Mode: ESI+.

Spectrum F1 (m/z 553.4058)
227.201 999 C14H27O2+
553.408 999 C30H58NaO7+ precursor
228.205 62
227.180 56 C17H23+
89.060 45
95.086 43 C7H11+
286.885 42
413.019 40
311.995 35
126.917 34
Assignment: Likely formula C30H58O7 ([M+Na]+, ion C30H58NaO7+). This ion alone may not settle the call. Estimated probability 0.84. Eluted at 9.5 min.

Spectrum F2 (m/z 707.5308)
171.138 999 C10H19O2+
255.232 853 C16H31O2+
199.169 594 C12H23O2+
227.201 559 C14H27O2+
57.070 90 C4H9+
256.235 65
172.142 44
71.086 39
228.204 33
95.086 32
200.173 29
109.101 25
81.070 20
85.101 19
Assignment: Best ion formula, uncertain: C38H75O11+. Estimated probability 0.54. Eluted at 9.3 min.
Structure candidates for C38H74O11 [M+H]+, most likely first: CCCCCCCCCCCCCC(=O)OCCOCCOCCOCCOCCOCCOCCOCCOC(=O)CCCCCCC (in silico), p=0.14; not listed, p=0.86

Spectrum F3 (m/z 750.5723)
171.138 999 C10H19O2+
255.232 946 C16H31O2+
199.169 501 C12H23O2+
227.201 433 C14H27O2+
256.236 74
172.141 45
57.070 45 C4H9+
143.107 29
283.262 29
89.060 24
200.173 23
95.085 19
228.204 19
311.295 18
Assignment: Best ion formula, uncertain: C40H80NO11+. This ion alone may not settle the call. Estimated probability 0.84. Eluted at 9.3 min.

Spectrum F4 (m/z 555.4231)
227.201 999 C14H27O2+
555.423 846 C30H60NaO7+ precursor
228.205 258
89.060 51
229.207 46
95.086 43 C7H11+
438.285 37
57.070 37
171.139 35
178.068 34
346.119 34
263.834 31
80.062 28
Assignment: Tentatively CCCCCCCCCCCC(=O)OCCOCCOCCOCCOCCOCCCCCCCC or a related isomer (C30H60O7, [M+Na]+). Estimated probability 0.66. Eluted at 9.4 min.
Structure candidates for C30H60O7 [M+Na]+, most likely first: CCCCCCCCCCCC(=O)OCCOCCOCCOCCOCCOCCCCCCCC, p=0.66; not listed, p=0.34

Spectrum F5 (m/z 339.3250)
339.326 999 C22H43O2+ precursor
57.070 142 C4H9+
71.086 108 C5H11+
69.070 98 C5H9+
83.086 94 C6H11+
95.086 78 C7H11+
97.101 69 C7H13+
81.070 60 C6H9+
85.101 53 C6H13+
109.101 44 C8H13+
67.055 38 C5H7+
121.101 33 C9H13+
111.117 30 C8H15+
135.117 29 C10H15+
Assignment: Tentatively 8-hydroxydocosanoic acid, CCCCCCCCCCCCCCC(O)CCCCCCC(=O)O or a related isomer (C22H44O3, [M+H-H2O]+). Class: Fatty Acyls. Estimated probability 0.51. Eluted at 9.3 min.

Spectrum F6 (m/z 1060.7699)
227.201 999 C14H27O2+
199.169 116 C12H23O2+
255.232 103 C16H31O2+
228.204 59
57.070 30
89.060 26
95.086 26
71.086 22
85.101 16
81.070 14
109.101 13
83.086 11
133.086 10
271.227 10
Assignment: Likely formula C54H106O18 ([M+NH4]+, ion C54H110NO18+). Estimated probability 0.75. Eluted at 9.4 min.
Structure candidates for C54H106O18 [M+NH4]+, most likely first: CCCCCCCCCCCC(=O)OCCOCCOCCOCCOCCOCCOCCOCCOCCOCCOCCOCCOCCOCCOCCOC(=O)CCCCCCCCCCC (in silico), p=0.12; CCCCCCCCCCCCCC(=O)OCCOCCOCCOCCOCCOCCOCCOCCOCCOCCOCCOCCOCCOCCOCCOC(=O)CCCCCCCCC (in silico), p=0.05; not listed, p=0.83

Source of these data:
Acquired on: Q Exactive
Method: C18 RP-UHPLC Q Exactive positive
Run type: blank
Study: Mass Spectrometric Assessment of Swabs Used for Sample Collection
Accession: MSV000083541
